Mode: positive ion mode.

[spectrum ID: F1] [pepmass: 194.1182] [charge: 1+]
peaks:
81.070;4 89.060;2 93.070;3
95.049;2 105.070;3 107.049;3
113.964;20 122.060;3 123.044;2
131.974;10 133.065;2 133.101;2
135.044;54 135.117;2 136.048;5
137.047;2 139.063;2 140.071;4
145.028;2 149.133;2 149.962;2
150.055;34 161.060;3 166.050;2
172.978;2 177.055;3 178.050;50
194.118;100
Ion C11H16NO2+, likely [M+H]+ of C11H15NO2; structure open. Eluted at 228 s.
Fragment ions: 194.118 C11H16NO2+ precursor; 150.055 C8H8NO2+ (loss of C3H8); 140.071 C7H10NO2+ (loss of C4H6); 135.117 C10H15+ (loss of CHNO2); 135.044 C8H7O2+ (loss of C3H9N); 133.065 C9H9O+ (loss of C2H7NO); 122.060 C7H8NO+ (loss of C4H8O); 107.049 C7H7O+ (loss of C4H9NO); 105.070 C8H9+ (loss of C3H7NO2); 93.070 C7H9+; 81.070 C6H9+

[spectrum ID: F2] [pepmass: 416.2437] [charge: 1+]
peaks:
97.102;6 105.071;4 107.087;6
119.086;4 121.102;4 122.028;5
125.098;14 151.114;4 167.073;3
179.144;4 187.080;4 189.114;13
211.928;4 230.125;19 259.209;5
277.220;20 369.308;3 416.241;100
Ion formula probably C24H34NO5+. This scan alone may not settle the call. Eluted at 230 s.

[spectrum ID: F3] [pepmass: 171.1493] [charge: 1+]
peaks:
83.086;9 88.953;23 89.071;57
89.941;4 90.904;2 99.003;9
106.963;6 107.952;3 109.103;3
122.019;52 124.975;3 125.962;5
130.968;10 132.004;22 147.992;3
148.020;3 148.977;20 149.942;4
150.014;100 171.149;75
Ion formula probably C9H19N2O+. This spectrum alone may not be enough to confirm it. Much of the strong signal is not assigned to this ion. Eluted at 230 s.

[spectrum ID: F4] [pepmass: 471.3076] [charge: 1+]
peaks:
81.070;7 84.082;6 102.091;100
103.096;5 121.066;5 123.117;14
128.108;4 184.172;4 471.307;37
Ion formula probably C24H43N2O7+. Eluted at 231 s.
Fragment ions: 471.307 C24H43N2O7+ precursor; 123.117 C9H15+; 102.091 C5H12NO+; 84.082 C5H10N+; 81.070 C6H9+

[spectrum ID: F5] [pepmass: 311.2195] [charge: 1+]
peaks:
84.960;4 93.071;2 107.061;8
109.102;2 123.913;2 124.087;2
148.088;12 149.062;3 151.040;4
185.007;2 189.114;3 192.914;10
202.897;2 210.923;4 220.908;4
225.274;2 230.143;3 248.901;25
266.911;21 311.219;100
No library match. No formula scored well. Low-mass fragments fit 109.102 C8H13+, 93.071 C7H9+. Eluted at 233 s.

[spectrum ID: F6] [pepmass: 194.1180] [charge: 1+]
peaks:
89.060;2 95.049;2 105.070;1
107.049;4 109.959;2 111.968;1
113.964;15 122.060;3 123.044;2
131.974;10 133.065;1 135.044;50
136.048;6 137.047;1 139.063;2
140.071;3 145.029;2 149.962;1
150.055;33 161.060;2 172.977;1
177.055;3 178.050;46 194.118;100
Ion C11H16NO2+, likely [M+H]+ of C11H15NO2; structure open. Eluted at 234 s.
Fragment ions: 194.118 C11H16NO2+ precursor; 150.055 C8H8NO2+ (loss of C3H8); 140.071 C7H10NO2+ (loss of C4H6); 135.044 C8H7O2+ (loss of C3H9N); 122.060 C7H8NO+ (loss of C4H8O); 107.049 C7H7O+ (loss of C4H9NO)

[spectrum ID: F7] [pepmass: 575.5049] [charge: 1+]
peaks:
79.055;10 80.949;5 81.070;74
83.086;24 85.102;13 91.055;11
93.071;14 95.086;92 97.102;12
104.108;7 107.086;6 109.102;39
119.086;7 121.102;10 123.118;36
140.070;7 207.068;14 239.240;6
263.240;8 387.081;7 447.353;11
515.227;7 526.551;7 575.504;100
Ion C37H67O4+, likely [M+H-H2O]+ of C37H68O5; structure open. Class: Glycerolipids. This scan alone may not settle the call. Eluted at 234 s.
Fragment ions: 575.504 C37H67O4+ precursor; 121.102 C9H13+; 119.086 C9H11+; 109.102 C8H13+; 107.086 C8H11+; 97.102 C7H13+; 95.086 C7H11+; 93.071 C7H9+; 91.055 C7H7+; 85.102 C6H13+; 83.086 C6H11+; 81.070 C6H9+; 79.055 C6H7+

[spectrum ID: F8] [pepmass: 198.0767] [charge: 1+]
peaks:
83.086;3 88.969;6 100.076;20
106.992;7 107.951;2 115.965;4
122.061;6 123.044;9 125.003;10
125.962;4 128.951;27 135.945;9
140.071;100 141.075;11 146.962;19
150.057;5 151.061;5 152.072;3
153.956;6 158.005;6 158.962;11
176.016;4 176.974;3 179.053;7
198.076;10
Ion formula probably C9H12NO4+. This spectrum alone may not be enough to confirm it. Eluted at 234 s.
Chance of each structure for C9H11NO4 [M+H]+: 2-hydroxy-N-(2-hydroxy-4-methoxyphenyl)acetamide, COc1ccc(NC(=O)CO)c(O)c1, p=0.11; not listed, p=0.89
Fragment ions: 198.076 C9H12NO4+ precursor; 140.071 C7H10NO2+ (loss of C2H2O2); 123.044 C7H7O2+ (loss of C2H5NO2); 100.076 C5H10NO+ (loss of C4H2O3)

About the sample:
Organism or sample type: Zea mays
Acquired on: Q-Exactive
Preparation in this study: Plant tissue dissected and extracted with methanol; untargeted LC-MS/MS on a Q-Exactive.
Extract: methanol
Treatment: untreated control
Material: corn plant tissue
Data set: Corn-Bacillus Interaction V
